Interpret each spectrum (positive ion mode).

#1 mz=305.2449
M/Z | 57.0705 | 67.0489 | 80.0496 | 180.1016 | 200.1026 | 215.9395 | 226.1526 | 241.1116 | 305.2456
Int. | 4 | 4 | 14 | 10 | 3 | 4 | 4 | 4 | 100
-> Tentative composition C18H34NaO2+. This ion alone may not settle the call. It comes off at 372 s.

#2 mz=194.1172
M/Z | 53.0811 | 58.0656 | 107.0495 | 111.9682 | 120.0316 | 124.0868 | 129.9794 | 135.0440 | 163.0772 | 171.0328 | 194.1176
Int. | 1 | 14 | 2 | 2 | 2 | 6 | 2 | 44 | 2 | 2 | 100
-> [M]+ of C11H16NO2; best candidate, uncertain: (4-carboxyphenyl)methyl-trimethylazanium, C[N+](C)(C)Cc1ccc(C(=O)O)cc1. (p = 0.57). It comes off at 370 s.
Fragment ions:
  58.0656: C3H8N+
  107.0495: C7H7O+
  135.0440: C8H7O2+
  194.1176: C11H16NO2+ precursor
Structure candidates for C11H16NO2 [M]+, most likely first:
  (4-carboxyphenyl)methyl-trimethylazanium, C[N+](C)(C)Cc1ccc(C(=O)O)cc1, p=0.57
  (3-carboxyphenyl)methyl-trimethylazanium, C[N+](C)(C)Cc1cccc(C(=O)O)c1, p=0.06
  not listed, p=0.37

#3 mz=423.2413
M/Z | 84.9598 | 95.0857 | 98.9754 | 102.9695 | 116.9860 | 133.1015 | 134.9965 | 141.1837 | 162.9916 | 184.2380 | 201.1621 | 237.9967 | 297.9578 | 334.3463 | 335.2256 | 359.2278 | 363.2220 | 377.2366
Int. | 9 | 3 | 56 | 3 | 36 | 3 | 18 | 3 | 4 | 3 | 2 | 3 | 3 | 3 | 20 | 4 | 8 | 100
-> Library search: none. Candidate ion formulas, none certain: C20H41O5P2+ (score 0.16, explains 67%). Precursor loses CH2O2 to 377.2366. It comes off at 368 s.

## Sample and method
Organism: Homo sapiens
Instrument: Q Exactive
Treatment: Rox diet
Clinical group: rheumatoid arthritis
Time: 14 days after diet start
Material: feces
Dataset: Pilot Data - Human Rheumatoid arthritis
Repository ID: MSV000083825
